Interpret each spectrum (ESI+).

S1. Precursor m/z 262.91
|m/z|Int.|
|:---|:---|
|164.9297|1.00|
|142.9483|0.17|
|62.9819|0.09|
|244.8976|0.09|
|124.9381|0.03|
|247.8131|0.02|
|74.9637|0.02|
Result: Likely inorganic or metal-containing ion. Retention time: 12.7 min.

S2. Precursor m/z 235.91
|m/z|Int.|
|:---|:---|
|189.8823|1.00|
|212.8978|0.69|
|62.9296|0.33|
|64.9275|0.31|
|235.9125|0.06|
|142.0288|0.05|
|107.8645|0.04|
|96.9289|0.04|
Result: Likely inorganic or metal-containing ion. Retention time: 12.7 min.

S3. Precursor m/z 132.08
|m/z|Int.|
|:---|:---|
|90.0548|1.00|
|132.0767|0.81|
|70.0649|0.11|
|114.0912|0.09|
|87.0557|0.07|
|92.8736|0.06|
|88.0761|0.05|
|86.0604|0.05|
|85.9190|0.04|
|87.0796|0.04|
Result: Low-mass fragments fit 70.0649 C4H8N+. Retention time: 12.7 min.

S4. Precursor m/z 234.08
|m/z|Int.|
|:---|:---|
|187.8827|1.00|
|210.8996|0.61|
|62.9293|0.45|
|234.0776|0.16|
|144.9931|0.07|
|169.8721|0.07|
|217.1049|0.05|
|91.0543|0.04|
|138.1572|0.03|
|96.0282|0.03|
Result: Likely inorganic or metal-containing ion. Retention time: 12.7 min.

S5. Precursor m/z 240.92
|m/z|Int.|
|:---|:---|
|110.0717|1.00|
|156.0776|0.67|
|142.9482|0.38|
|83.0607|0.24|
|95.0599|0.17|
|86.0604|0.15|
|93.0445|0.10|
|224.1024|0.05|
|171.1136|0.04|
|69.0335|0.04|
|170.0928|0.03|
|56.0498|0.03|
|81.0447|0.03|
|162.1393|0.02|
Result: No confident match or formula. Retention time: 12.7 min.

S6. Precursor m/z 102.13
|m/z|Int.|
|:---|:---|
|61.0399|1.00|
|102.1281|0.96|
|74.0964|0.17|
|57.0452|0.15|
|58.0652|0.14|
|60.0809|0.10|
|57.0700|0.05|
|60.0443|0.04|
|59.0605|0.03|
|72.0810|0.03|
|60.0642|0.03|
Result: Unassigned. Retention time: 12.8 min.

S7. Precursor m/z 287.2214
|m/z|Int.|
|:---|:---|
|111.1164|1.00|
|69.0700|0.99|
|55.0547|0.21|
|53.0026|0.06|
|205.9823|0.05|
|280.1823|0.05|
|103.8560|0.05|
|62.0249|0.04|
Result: Low-mass fragments fit 111.1164 C8H15+, 69.0700 C5H9+, 55.0547 C4H7+. Retention time: 12.8 min.

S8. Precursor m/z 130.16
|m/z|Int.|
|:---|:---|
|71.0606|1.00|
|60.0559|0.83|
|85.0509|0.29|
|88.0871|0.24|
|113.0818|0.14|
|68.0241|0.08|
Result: Not annotated. Retention time: 12.8 min.

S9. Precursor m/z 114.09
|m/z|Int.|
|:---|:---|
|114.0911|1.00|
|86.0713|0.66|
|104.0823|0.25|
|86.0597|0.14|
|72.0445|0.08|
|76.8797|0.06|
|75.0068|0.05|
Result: Low-mass fragments fit 86.0713 C3H8N3+, 86.0597 C4H8NO+, 72.0445 C3H6NO+. Retention time: 12.8 min.

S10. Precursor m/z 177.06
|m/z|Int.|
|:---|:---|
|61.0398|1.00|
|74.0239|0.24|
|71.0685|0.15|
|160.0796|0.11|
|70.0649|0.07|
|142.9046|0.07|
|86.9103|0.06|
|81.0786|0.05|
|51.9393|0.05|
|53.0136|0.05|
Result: Not annotated. Retention time: 12.8 min.

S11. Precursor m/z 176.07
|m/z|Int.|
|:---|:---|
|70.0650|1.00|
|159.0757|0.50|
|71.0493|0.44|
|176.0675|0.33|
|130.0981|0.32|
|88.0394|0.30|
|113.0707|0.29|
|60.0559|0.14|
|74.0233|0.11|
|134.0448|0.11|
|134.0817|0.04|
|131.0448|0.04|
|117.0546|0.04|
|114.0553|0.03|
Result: Low-mass fragments fit 113.0707 C5H9N2O+, 88.0394 C3H6NO2+, 71.0493 C4H7O+, 70.0650 C4H8N+. Retention time: 12.8 min.

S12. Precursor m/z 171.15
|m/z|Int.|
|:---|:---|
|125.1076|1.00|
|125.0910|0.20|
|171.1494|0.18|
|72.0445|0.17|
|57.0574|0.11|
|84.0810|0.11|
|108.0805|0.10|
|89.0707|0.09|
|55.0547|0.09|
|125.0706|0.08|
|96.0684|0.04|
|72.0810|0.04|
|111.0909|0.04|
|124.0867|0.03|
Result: Low-mass fragments fit 125.1076 C7H13N2+, 89.0707 C3H9N2O+, 84.0810 C5H10N+, 72.0445 C3H6NO+, 55.0547 C4H7+. Retention time: 12.8 min.

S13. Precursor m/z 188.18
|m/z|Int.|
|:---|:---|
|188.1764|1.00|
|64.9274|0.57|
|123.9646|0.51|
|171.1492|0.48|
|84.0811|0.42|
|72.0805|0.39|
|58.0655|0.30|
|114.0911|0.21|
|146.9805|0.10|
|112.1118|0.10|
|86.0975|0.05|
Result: Not annotated. Retention time: 12.9 min.

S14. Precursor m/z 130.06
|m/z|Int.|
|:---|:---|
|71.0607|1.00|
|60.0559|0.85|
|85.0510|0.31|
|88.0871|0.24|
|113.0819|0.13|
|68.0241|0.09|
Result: Low-mass fragments fit 71.0607 C3H7N2+, 68.0241 C2H2N3+. Retention time: 12.9 min.

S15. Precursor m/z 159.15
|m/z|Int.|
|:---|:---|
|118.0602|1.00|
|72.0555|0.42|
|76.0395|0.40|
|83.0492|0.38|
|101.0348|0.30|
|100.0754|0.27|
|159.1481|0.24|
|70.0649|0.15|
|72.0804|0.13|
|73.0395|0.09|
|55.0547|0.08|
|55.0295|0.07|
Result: Low-mass fragments fit 100.0754 C5H10NO+, 73.0395 C2H5N2O+, 72.0804 C4H10N+, 70.0649 C4H8N+, 55.0547 C4H7+. Retention time: 12.9 min.

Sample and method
Species: Homo sapiens
MS platform: Q Exactive
Preparation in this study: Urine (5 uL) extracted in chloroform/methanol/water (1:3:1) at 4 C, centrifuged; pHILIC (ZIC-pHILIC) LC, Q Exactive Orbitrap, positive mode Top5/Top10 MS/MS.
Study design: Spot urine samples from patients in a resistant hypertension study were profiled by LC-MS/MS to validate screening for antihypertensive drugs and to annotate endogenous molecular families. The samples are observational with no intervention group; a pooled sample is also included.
Smoking: NonSmoker
Material: urine
Clinical group: resistant hypertension patients
Method: pHILIC, Q Exactive, positive mode MS/MS
Extract: chloroform/methanol/water (1:3:1)
Title: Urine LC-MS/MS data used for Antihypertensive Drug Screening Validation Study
